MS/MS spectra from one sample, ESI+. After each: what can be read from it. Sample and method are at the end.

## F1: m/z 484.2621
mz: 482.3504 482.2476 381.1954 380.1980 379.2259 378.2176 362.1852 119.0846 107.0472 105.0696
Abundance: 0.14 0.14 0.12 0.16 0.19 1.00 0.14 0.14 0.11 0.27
Low-mass fragments fit 119.0846 C9H11+, 105.0696 C8H9+. Observed at 8.5 min.

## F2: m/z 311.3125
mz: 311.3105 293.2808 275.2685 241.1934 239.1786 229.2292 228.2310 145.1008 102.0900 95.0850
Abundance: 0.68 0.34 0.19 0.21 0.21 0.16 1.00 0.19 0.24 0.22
Low-mass fragments fit 95.0850 C7H11+. Observed at 8.5 min.

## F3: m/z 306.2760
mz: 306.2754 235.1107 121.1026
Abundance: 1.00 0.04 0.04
Best ion formula, uncertain: C18H37NNaO+. Another ion of the same compound would help confirm this. Observed at 8.6 min.

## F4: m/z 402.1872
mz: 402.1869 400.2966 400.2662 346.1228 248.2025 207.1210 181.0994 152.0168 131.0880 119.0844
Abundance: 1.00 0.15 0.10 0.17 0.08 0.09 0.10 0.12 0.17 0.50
Losses from the precursor: C4H8 to 346.1228. Low-mass fragments fit 119.0844 C9H11+. Observed at 8.7 min.

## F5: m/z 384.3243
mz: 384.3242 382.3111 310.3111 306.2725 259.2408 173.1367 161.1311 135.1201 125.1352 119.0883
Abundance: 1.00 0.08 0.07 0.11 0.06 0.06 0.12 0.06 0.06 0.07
Best ion formula, uncertain: C26H42NO+. Observed at 8.7 min.

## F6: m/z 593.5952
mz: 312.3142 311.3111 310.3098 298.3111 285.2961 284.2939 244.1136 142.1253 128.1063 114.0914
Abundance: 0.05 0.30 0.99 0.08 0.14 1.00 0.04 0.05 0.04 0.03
Best ion formula, uncertain: C38H77N2O2+. (p = 0.68). Observed at 8.8 min.
Chance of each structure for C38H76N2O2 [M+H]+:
CCCCCCCCCCCCCCCCCC(=O)NCCNC(=O)CCCCCCCCCCCCCCCCC, p=38%
other, p=62%
Peak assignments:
128.1063 = C7H14NO+
284.2939 = C18H38NO+
310.3098 = C20H40NO+

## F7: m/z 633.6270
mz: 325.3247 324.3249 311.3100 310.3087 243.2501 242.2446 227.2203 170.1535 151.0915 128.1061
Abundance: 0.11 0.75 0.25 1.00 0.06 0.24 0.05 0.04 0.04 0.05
Ranked ion formulas (unconfirmed): C41H81N2O2+ 0.19. Observed at 8.8 min.

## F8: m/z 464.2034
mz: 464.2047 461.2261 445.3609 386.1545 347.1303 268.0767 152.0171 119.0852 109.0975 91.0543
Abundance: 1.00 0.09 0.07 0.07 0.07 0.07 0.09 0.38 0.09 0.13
Losses from the precursor: C6H6 to 386.1545. Low-mass fragments fit 119.0852 C9H11+, 91.0543 C7H7+. Possible markers: 91.0543 (benzyl or tropylium). Observed at 8.8 min.

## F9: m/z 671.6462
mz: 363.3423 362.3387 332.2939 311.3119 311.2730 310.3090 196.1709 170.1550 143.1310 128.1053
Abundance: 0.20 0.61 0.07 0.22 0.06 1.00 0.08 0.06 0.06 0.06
Ranked ion formulas (unconfirmed): C44H83N2O2+ 0.16. Observed at 8.9 min.

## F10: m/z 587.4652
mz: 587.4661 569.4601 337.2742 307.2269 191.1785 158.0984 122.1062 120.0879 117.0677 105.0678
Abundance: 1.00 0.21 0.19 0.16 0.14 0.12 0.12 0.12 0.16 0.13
Composition C37H63O5+; not identified further. Observed at 9.1 min.

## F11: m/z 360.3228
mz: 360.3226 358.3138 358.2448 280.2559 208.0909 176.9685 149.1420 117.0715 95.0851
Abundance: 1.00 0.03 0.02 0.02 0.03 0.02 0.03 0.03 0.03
Composition C22H43NNaO+; not identified further. Another ion of the same compound would help confirm this. Observed at 9.2 min.

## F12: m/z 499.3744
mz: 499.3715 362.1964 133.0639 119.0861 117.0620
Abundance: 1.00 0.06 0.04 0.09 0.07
Best ion formula, uncertain: C30H52NaO4+. (p = 0.52). Observed at 9.3 min.
Peak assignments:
119.0861 = C9H11+
133.0639 = C9H9O+
499.3715 = C30H52NaO4+ precursor

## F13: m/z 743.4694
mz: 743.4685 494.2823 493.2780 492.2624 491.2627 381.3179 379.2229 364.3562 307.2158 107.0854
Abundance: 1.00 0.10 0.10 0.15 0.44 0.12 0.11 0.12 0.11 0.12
Low-mass fragments fit 107.0854 C8H11+. Observed at 9.4 min.

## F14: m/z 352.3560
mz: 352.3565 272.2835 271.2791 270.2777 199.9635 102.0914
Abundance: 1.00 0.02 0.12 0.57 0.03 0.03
Likely formula C23H45NO ([M+H]+, ion C23H46NO+). (p = 0.89). Observed at 9.5 min.
Chance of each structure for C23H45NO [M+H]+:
N-cyclohexylheptadecanamide, CCCCCCCCCCCCCCCCC(=O)NC1CCCCC1, p=17%
CCCCCCCCCCCCCCCC(=O)N(C)C1CCCCC1 (in silico), p=4%
other, p=79%
Peak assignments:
102.0914 = C5H12NO+
270.2777 = C17H36NO+ loss of C6H10
352.3565 = C23H46NO+ precursor

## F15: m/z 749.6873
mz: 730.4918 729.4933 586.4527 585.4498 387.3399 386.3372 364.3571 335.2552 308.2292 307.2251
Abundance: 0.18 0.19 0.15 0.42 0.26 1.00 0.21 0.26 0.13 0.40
Unknown. Observed at 9.5 min.

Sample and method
Organism: Alcyonacea (coral)
Mass spectrometer: maXis 4G
Preparation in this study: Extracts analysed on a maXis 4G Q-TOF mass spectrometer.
Material: coral extract
Method: maXis 4G, LC-MS/MS
Data set: SIO coral
